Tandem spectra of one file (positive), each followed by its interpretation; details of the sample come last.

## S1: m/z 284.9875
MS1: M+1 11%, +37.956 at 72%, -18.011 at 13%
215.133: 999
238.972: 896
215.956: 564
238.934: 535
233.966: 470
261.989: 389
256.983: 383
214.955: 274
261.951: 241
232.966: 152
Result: Likely inorganic or metal-containing ion. Retention time: 15.4 min. Energy setting: 35.

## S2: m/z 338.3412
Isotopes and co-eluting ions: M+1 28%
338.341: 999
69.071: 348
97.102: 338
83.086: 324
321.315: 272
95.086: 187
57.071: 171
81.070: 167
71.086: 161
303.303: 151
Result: Ion C22H44NO+, likely [M+H]+ of C22H43NO; structure open. Retention time: 15.7 min. Energy setting: 35.
Peak assignments: 57.071 C4H9+; 69.071 C5H9+; 71.086 C5H11+; 81.070 C6H9+; 83.086 C6H11+; 95.086 C7H11+; 97.102 C7H13+; 338.341 C22H44NO+ (precursor)

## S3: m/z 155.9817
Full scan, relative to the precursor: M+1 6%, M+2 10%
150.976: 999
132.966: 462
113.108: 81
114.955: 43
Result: Likely inorganic or metal-containing ion. Retention time: 15.7 min. Energy setting: 35.

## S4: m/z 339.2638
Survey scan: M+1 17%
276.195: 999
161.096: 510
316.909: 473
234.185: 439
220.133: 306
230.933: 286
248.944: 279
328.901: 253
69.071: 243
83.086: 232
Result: Ion formula probably C19H35N2O3+. Retention time: 15.8 min. Energy setting: 35.
Peak assignments: 69.071 C5H9+; 83.086 C6H11+; 161.096 C11H13O+; 234.185 C15H24NO+; 276.195 C17H26NO2+

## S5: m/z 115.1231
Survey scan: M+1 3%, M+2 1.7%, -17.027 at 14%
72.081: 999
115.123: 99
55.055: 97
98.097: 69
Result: Ion C6H15N2+, likely [M+H]+ of C6H14N2; structure open. Retention time: 15.4 min. Energy setting: 35.
Peak assignments: 55.055 C4H7+; 72.081 C4H10N+; 98.097 C6H12N+; 115.123 C6H15N2+ (precursor)
Possible structures for C6H14N2 [M+H]+ (probability): 2,4,5-trimethylimidazolidine, CC1NC(C)C(C)N1, p=0.05; 2-methyl-1,3-diazepane, CC1NCCCCN1, p=0.04; N'-ethenylbutane-1,4-diamine, C=CNCCCCN, p=0.04; 2-(aziridin-1-yl)-2-methylpropan-1-amine, CC(C)(CN)N1CC1, p=0.03; none of these, p=0.84

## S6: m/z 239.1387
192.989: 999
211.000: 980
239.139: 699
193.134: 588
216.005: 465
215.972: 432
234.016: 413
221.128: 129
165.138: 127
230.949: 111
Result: Ion formula probably C12H19N2O3+. This spectrum alone may not be enough to confirm it. Some main peaks are unassigned, so the spectrum may be mixed. The spectrum may be mixed. Retention time: 16.0 min. Energy setting: 35.

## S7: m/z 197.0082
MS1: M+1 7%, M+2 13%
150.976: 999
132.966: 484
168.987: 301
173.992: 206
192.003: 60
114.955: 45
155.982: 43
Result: Likely inorganic or metal-containing ion. Retention time: 15.7 min. Energy setting: 35.

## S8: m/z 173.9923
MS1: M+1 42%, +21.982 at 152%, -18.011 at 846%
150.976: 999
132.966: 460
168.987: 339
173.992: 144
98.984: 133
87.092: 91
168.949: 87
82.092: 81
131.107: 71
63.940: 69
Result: Likely inorganic or metal-containing ion. Retention time: 15.3 min. Energy setting: 35.

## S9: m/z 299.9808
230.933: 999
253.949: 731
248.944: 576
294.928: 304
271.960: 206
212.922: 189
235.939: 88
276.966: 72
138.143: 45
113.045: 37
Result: Likely inorganic or metal-containing ion. Retention time: 15.6 min. Energy setting: 35.

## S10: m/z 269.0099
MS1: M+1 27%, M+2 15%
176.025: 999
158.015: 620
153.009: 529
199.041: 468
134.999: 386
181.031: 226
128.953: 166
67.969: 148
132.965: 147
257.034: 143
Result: Likely metal adduct ion. Retention time: 15.9 min. Energy setting: 35.

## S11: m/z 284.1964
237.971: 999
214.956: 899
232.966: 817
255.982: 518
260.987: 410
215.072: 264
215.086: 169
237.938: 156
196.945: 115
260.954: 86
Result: Likely inorganic or metal-containing ion. The spectrum may be mixed. Retention time: 15.6 min. Energy setting: 35.

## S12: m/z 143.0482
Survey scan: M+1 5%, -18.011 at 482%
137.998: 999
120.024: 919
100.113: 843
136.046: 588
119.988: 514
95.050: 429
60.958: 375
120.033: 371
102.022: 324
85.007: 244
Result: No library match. Formula: undetermined. By mass alone: 95.050 C6H7O+. Retention time: 15.9 min. Energy setting: 35.

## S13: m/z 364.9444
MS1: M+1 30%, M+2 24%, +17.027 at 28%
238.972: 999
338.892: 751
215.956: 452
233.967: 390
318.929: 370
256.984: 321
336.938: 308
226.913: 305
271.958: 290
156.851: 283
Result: Likely inorganic or metal-containing ion. Retention time: 15.4 min. Energy setting: 35.

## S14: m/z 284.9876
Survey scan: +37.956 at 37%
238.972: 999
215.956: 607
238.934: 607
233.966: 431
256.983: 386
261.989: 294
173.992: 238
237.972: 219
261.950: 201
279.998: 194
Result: Likely inorganic or metal-containing ion. Retention time: 16.0 min. Energy setting: 35.

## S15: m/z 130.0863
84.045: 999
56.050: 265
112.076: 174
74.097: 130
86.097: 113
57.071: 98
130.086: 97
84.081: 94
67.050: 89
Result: Ion C6H12NO2+, likely [M+H]+ of C6H11NO2; structure open. A better scan would help confirm this. The spectrum may be mixed. Retention time: 15.9 min. Energy setting: 35.
Peak assignments: 56.050 C3H6N+; 57.071 C4H9+; 74.097 C4H12N+; 84.045 C4H6NO+; 84.081 C5H10N+; 86.097 C5H12N+; 112.076 C6H10NO+; 130.086 C6H12NO2+ (precursor)

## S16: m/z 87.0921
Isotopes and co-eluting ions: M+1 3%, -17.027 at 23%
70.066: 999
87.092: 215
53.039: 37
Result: Ion C4H11N2+, likely [M+H]+ of C4H10N2; structure open. Retention time: 15.4 min. Energy setting: 35.
Peak assignments: 70.066 C4H8N+; 87.092 C4H11N2+ (precursor)
Possible structures for C4H10N2 [M+H]+ (probability): 2-methylprop-1-ene-1,1-diamine, CC(C)=C(N)N, p=0.11; 1-imino-2-methylpropan-2-amine, CC(C)(N)C=N, p=0.04; but-3-ene-1,1-diamine, C=CCC(N)N, p=0.04; 2-(methylideneamino)propan-2-amine, C=NC(C)(C)N, p=0.04; pyrrolidin-3-amine, NC1CCNC1, p=0.03; none of these, p=0.74

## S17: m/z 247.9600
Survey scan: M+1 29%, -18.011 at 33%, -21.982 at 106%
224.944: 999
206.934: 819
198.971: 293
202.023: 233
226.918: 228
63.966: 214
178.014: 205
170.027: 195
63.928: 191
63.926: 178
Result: Likely inorganic or metal-containing ion. Retention time: 15.7 min. Energy setting: 35.

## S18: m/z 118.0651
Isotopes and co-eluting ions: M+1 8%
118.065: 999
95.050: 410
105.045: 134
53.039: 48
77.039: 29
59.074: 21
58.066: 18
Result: Ion formula probably C8H8N+. Retention time: 15.8 min. Energy setting: 35.

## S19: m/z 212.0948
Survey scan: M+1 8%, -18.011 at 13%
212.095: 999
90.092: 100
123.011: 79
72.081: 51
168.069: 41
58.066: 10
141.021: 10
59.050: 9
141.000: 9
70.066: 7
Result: Composition C7H18NO4S+; not identified further. Retention time: 15.4 min. Energy setting: 35.
Peak assignments: 58.066 C3H8N+; 59.050 C3H7O+; 70.066 C4H8N+; 72.081 C4H10N+; 90.092 C4H12NO+; 123.011 C3H7O3S+; 141.021 C3H9O4S+; 168.069 C5H14NO3S+; 212.095 C7H18NO4S+ (precursor)
Possible structures for C7H17NO4S [M+H]+ (probability): C[N+](C)(CCO)CCCS(=O)(=O)[O-], p=0.30; none of these, p=0.70

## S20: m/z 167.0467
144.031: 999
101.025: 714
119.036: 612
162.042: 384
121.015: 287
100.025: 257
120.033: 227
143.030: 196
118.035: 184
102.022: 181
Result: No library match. Formula: undetermined. The spectrum may be mixed. Retention time: 15.8 min. Energy setting: 35.

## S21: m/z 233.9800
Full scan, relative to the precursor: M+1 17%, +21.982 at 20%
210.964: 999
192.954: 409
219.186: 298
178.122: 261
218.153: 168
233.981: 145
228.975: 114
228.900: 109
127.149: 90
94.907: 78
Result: Likely inorganic or metal-containing ion. Retention time: 15.9 min. Energy setting: 35.

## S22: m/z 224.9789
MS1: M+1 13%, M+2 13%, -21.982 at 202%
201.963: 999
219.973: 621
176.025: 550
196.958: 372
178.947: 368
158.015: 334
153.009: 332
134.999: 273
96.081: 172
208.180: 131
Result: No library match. Formula: undetermined. Retention time: 15.5 min. Energy setting: 35.

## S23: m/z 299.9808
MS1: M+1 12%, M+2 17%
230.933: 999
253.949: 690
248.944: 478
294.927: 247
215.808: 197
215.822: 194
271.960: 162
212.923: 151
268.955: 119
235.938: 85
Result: Likely inorganic or metal-containing ion. Retention time: 16.0 min. Energy setting: 35.

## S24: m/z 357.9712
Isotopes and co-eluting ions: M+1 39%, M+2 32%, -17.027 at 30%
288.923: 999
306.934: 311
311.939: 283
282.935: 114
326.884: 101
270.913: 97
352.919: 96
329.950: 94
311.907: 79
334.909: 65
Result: Likely inorganic or metal-containing ion. Retention time: 15.5 min. Energy setting: 35.

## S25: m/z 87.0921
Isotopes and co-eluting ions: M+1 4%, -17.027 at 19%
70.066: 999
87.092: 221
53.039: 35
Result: Ion C4H11N2+, likely [M+H]+ of C4H10N2; structure open. Retention time: 16.0 min. Energy setting: 35.
Peak assignments: 70.066 C4H8N+; 87.092 C4H11N2+ (precursor)

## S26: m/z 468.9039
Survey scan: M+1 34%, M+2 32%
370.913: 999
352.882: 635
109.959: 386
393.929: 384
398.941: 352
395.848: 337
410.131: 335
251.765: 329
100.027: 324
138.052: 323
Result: Likely inorganic or metal-containing ion. Retention time: 15.5 min. Energy setting: 35.

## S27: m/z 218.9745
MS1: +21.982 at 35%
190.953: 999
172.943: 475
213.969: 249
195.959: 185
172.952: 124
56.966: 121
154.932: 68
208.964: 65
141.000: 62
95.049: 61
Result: Likely inorganic or metal-containing ion. Retention time: 15.5 min. Energy setting: 35.

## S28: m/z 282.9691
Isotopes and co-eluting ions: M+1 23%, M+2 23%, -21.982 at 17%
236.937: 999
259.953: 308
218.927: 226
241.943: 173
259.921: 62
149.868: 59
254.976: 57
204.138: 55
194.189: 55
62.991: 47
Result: Likely inorganic or metal-containing ion. Retention time: 15.7 min. Energy setting: 35.

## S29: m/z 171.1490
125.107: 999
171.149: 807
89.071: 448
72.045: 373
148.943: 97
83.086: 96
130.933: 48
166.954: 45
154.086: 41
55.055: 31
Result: Ion formula probably C9H19N2O+. This spectrum alone may not be enough to confirm it. The spectrum may be mixed. Retention time: 16.0 min. Energy setting: 35.
Peak assignments: 72.045 C3H6NO+; 83.086 C6H11+; 89.071 C3H9N2O+; 125.107 C7H13N2+; 171.149 C9H19N2O+ (precursor)
Possible structures for C9H18N2O [M+H]+ (probability): 3-Cyclohexyl-1,1-dimethylurea, CN(C)C(=O)NC1CCCCC1, p=0.11; none of these, p=0.89

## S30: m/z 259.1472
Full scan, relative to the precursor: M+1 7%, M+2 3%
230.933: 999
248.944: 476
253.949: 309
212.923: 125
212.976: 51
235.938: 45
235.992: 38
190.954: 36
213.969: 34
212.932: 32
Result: Likely inorganic or metal-containing ion. Retention time: 15.5 min. Energy setting: 35.

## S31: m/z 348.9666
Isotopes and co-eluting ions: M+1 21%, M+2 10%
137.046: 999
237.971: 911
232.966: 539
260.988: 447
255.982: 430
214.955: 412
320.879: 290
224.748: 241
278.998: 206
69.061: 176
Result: Likely inorganic or metal-containing ion. A better scan would help confirm this. Retention time: 15.3 min. Energy setting: 35.

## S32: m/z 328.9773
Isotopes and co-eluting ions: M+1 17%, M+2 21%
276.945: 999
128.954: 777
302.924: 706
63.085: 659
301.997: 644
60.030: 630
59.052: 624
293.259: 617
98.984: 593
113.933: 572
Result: Likely inorganic or metal-containing ion. A better scan would help confirm this. Retention time: 16.0 min. Energy setting: 35.

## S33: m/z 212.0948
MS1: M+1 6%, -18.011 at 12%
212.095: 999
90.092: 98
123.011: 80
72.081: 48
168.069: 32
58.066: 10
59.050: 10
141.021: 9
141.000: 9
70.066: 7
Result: Composition C7H18NO4S+; not identified further. Likely class: Organic sulfonic acids and derivatives. Retention time: 15.9 min. Energy setting: 35.
Peak assignments: 58.066 C3H8N+; 59.050 C3H7O+; 70.066 C4H8N+; 72.081 C4H10N+; 90.092 C4H12NO+; 123.011 C3H7O3S+; 141.021 C3H9O4S+; 168.069 C5H14NO3S+; 212.095 C7H18NO4S+ (precursor)
Possible structures for C7H17NO4S [M+H]+ (probability): C[N+](C)(CCO)CCCS(=O)(=O)[O-], p=0.30; none of these, p=0.70

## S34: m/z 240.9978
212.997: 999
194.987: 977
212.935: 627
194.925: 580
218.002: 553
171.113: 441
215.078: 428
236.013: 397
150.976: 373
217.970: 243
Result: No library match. Formula: undetermined. The spectrum may be mixed. Retention time: 15.8 min. Energy setting: 35.

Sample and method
Mass spectrometer: Q Exactive
Preparation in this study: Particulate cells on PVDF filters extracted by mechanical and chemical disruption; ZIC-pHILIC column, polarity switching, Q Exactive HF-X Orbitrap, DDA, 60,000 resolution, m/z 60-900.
Time: 96 hours
Method: HILIC positive mode DDA
Latitude and longitude as deposited: 48.15 N, 123.01 W
Dose: 90 nM
Setting: Puget Sound seawater, 8 m depth, summer
Material: marine particulate matter on filter
Treatment: 13C7,15N-labelled homarine
Data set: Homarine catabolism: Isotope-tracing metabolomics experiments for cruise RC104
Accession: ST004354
